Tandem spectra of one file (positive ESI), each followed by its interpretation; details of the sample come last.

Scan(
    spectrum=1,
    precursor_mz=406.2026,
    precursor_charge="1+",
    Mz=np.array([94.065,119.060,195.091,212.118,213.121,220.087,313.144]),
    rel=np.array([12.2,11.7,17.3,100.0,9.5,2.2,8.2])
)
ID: Low-mass fragments fit 119.060 C7H7N2+, 94.065 C6H8N+. No formula scored well. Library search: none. RT = 248 s

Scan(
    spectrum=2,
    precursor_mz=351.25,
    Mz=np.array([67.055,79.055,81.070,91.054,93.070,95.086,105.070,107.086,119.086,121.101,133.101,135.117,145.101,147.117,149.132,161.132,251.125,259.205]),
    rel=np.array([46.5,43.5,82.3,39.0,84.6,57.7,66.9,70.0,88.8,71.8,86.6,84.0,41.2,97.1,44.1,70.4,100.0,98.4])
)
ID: Low-mass fragments fit 149.132 C11H17+, 119.086 C9H11+, 107.086 C8H11+, 105.070 C8H9+, 95.086 C7H11+, 93.070 C7H9+, 91.054 C7H7+, 81.070 C6H9+, 79.055 C6H7+, 67.055 C5H7+. No formula scored well. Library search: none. RT = 236 s

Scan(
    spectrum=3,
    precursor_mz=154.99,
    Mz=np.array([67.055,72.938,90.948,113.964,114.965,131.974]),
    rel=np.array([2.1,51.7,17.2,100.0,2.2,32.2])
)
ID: Reads as inorganic or metal-containing ion. Confidence 0.80. RT = 234 s

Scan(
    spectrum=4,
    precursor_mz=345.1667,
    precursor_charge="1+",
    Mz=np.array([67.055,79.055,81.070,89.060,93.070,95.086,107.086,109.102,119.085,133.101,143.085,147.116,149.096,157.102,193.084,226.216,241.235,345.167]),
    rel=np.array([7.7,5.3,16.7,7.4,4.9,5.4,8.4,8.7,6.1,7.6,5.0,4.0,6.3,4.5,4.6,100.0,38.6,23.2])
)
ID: Low-mass fragments fit 149.096 C10H13O+, 143.085 C11H11+, 119.085 C9H11+, 109.102 C8H13+, 107.086 C8H11+, 95.086 C7H11+, 89.060 C4H9O2+, 81.070 C6H9+, 79.055 C6H7+, 67.055 C5H7+. No formula scored well. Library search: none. RT = 253 s

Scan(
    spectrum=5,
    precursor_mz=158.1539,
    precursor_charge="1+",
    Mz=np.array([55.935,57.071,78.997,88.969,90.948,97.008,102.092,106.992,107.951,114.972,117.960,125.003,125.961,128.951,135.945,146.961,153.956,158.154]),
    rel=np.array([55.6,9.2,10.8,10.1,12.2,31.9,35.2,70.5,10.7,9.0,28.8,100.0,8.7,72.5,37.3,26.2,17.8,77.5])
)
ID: Low-mass fragments fit 102.092 C5H12NO+, 57.071 C4H9+. No formula scored well. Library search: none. RT = 236 s

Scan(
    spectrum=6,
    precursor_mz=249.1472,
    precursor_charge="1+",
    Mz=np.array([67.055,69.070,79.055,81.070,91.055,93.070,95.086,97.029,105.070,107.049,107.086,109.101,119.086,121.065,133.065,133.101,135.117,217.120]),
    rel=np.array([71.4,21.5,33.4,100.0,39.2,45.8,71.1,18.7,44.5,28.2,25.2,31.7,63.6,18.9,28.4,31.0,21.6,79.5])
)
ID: Low-mass fragments fit 121.065 C8H9O+, 119.086 C9H11+, 109.101 C8H13+, 107.086 C8H11+, 107.049 C7H7O+, 105.070 C8H9+, 97.029 C5H5O2+, 95.086 C7H11+, 93.070 C7H9+, 91.055 C7H7+, 81.070 C6H9+, 79.055 C6H7+, 69.070 C5H9+, 67.055 C5H7+. No formula scored well. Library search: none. RT = 240 s

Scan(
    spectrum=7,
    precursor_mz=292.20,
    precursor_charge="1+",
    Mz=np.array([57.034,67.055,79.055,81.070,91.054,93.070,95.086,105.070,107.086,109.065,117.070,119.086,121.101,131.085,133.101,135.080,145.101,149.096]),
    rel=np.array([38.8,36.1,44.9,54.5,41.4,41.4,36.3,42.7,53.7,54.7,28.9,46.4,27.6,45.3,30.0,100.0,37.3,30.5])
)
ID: Tentative composition C18H27O3+. What was isolated is the M+1 isotope of that ion. Confidence 0.71. RT = 253 s

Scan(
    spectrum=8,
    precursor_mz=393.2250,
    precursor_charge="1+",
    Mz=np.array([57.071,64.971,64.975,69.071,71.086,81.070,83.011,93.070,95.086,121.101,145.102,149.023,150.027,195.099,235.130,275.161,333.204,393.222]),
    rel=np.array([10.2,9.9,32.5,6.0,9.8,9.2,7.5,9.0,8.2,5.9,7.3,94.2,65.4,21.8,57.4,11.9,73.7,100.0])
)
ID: Low-mass fragments fit 95.086 C7H11+, 93.070 C7H9+, 81.070 C6H9+, 71.086 C5H11+, 57.071 C4H9+. No formula scored well. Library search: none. RT = 253 s

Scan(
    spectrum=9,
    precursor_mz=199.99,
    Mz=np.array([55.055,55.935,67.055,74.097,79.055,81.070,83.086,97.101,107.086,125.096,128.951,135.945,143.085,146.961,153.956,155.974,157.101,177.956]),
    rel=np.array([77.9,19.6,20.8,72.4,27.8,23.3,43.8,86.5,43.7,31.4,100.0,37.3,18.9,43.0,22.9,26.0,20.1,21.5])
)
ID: Likely iron adduct ion: FeC4H13O3Cl+. Confidence 0.94. RT = 226 s

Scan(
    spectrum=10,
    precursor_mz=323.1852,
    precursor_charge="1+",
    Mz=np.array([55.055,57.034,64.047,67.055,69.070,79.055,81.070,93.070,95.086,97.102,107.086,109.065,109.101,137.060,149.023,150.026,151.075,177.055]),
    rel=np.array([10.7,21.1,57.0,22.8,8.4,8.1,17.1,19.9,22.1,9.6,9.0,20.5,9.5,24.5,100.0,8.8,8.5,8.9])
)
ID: Low-mass fragments fit 109.101 C8H13+, 109.065 C7H9O+, 107.086 C8H11+, 97.102 C7H13+, 95.086 C7H11+, 93.070 C7H9+, 81.070 C6H9+, 79.055 C6H7+, 69.070 C5H9+, 67.055 C5H7+, 57.034 C3H5O+, 55.055 C4H7+. No formula scored well. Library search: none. RT = 254 s

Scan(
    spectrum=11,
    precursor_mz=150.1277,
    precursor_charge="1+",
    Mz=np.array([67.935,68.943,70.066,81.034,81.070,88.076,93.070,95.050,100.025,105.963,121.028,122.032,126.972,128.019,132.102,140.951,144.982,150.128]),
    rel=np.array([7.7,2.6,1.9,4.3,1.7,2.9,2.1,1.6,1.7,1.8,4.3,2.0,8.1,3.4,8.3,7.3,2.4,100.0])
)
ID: Low-mass fragments fit 93.070 C7H9+, 81.070 C6H9+, 70.066 C4H8N+. No formula scored well. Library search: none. RT = 255 s

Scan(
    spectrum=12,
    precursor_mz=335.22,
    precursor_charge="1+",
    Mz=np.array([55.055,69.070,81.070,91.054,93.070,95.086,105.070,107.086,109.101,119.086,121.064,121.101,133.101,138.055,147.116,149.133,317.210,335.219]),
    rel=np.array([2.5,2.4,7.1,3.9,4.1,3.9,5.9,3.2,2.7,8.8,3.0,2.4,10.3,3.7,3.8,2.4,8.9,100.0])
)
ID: Low-mass fragments fit 149.133 C11H17+, 119.086 C9H11+, 109.101 C8H13+, 107.086 C8H11+, 105.070 C8H9+, 95.086 C7H11+, 93.070 C7H9+, 91.054 C7H7+, 81.070 C6H9+, 69.070 C5H9+, 55.055 C4H7+. No formula scored well. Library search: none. RT = 257 s

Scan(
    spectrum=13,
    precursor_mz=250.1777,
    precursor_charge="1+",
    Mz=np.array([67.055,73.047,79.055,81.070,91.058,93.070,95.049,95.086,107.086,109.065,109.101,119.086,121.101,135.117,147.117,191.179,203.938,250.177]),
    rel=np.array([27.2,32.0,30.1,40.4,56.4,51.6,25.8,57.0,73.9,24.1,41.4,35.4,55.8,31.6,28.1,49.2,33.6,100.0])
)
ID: Low-mass fragments fit 109.101 C8H13+, 95.086 C7H11+, 81.070 C6H9+, 67.055 C5H7+. No formula scored well. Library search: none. RT = 234 s

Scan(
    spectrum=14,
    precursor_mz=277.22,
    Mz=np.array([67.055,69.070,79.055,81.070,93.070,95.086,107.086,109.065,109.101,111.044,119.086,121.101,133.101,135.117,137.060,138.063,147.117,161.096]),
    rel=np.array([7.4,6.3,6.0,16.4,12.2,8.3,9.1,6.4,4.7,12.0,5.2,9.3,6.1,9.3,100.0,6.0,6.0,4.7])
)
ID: Low-mass fragments fit 69.070 C5H9+, 67.055 C5H7+. No formula scored well. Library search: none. RT = 253 s

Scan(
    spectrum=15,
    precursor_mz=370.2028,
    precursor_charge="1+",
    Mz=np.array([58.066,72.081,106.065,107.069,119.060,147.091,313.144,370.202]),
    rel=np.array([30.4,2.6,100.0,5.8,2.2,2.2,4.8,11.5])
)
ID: Low-mass fragments fit 106.065 C7H8N+, 58.066 C3H8N+. No formula scored well. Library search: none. RT = 231 s

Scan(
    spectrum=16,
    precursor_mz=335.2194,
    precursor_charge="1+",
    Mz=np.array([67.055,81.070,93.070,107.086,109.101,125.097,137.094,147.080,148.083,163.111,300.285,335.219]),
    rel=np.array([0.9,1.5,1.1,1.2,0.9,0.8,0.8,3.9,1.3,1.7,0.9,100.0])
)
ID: Low-mass fragments fit 125.097 C8H13O+, 109.101 C8H13+, 107.086 C8H11+, 93.070 C7H9+, 81.070 C6H9+, 67.055 C5H7+. No formula scored well. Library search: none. RT = 230 s

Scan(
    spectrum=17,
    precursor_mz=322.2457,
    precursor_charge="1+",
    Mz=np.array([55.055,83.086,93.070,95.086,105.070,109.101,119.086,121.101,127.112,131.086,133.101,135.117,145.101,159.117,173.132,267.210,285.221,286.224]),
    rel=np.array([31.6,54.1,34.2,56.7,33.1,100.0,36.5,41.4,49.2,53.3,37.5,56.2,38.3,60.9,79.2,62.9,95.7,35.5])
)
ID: Composition C20H33O3+; not identified further. What was isolated is the M+1 isotope of that ion. Confidence 0.96. RT = 239 s

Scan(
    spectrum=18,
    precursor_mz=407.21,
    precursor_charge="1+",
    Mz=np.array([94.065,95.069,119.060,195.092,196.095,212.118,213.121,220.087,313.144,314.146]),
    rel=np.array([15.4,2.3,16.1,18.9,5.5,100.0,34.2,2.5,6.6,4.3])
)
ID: Low-mass fragments fit 119.060 C7H7N2+, 94.065 C6H8N+. No formula scored well. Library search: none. RT = 252 s

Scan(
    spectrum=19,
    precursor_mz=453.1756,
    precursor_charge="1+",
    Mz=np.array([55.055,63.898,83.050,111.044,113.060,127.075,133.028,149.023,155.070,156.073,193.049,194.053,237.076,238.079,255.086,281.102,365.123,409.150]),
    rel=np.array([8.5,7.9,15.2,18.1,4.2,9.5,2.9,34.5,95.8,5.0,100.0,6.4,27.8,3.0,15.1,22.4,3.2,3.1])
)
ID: Low-mass fragments fit 127.075 C7H11O2+, 111.044 C6H7O2+, 83.050 C5H7O+, 55.055 C4H7+. No formula scored well. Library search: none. RT = 234 s

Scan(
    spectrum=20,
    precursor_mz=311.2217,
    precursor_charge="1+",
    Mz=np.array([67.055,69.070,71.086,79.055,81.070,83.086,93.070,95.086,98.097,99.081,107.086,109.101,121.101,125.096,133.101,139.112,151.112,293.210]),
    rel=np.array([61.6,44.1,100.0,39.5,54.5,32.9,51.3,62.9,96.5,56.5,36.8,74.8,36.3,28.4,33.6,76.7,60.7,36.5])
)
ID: Low-mass fragments fit 125.096 C8H13O+, 109.101 C8H13+, 107.086 C8H11+, 99.081 C6H11O+, 98.097 C6H12N+, 95.086 C7H11+, 93.070 C7H9+, 83.086 C6H11+, 81.070 C6H9+, 79.055 C6H7+, 71.086 C5H11+, 69.070 C5H9+, 67.055 C5H7+. No formula scored well. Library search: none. RT = 237 s

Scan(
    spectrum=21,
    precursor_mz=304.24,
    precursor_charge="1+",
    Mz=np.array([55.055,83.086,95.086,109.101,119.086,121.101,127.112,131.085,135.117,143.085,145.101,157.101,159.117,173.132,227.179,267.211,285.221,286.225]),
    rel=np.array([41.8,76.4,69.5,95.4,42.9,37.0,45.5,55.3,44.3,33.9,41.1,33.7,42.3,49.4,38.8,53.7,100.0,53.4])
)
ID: Low-mass fragments fit 173.132 C13H17+, 159.117 C12H15+, 157.101 C12H13+, 143.085 C11H11+, 131.085 C10H11+, 127.112 C8H15O+, 119.086 C9H11+, 109.101 C8H13+, 95.086 C7H11+, 83.086 C6H11+, 55.055 C4H7+. No formula scored well. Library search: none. RT = 238 s

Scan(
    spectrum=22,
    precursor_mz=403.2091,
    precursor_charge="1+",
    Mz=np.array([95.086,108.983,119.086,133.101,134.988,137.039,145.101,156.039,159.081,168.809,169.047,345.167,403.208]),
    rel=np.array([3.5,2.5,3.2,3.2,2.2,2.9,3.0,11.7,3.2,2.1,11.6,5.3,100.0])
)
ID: Low-mass fragments fit 119.086 C9H11+, 95.086 C7H11+. No formula scored well. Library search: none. RT = 240 s

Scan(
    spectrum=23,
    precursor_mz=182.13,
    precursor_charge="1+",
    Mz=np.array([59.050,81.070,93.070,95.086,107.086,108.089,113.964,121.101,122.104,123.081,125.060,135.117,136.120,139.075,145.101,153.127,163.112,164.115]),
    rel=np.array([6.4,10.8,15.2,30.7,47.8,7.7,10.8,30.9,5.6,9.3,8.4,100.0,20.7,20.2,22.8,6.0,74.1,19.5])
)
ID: Low-mass fragments fit 125.060 C7H9O2+, 123.081 C8H11O+, 107.086 C8H11+, 95.086 C7H11+, 93.070 C7H9+, 81.070 C6H9+, 59.050 C3H7O+. No formula scored well. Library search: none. RT = 225 s

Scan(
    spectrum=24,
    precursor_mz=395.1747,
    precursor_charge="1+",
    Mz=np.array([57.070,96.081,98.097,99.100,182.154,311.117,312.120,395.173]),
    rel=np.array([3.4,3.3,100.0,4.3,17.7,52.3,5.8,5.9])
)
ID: Low-mass fragments fit 98.097 C6H12N+. No formula scored well. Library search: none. RT = 226 s

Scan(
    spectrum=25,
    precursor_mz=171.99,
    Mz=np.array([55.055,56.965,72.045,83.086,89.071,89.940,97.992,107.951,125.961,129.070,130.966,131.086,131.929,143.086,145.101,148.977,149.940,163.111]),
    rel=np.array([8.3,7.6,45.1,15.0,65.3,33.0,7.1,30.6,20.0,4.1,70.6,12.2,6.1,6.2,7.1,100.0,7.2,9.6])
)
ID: Reads as inorganic or metal-containing ion. Confidence 0.80. RT = 224 s

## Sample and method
Organism or sample type: Euphorbiaceae
Instrument: Q-Exactive Plus
Preparation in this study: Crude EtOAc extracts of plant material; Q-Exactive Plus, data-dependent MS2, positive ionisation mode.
Sample metadata: extract: ethyl acetate; setting: New Caledonia; material: plant crude extract; method: Q-Exactive Plus, ddMS2, positive mode
Project: New Caledonian Euphorbiaceae part1
Repository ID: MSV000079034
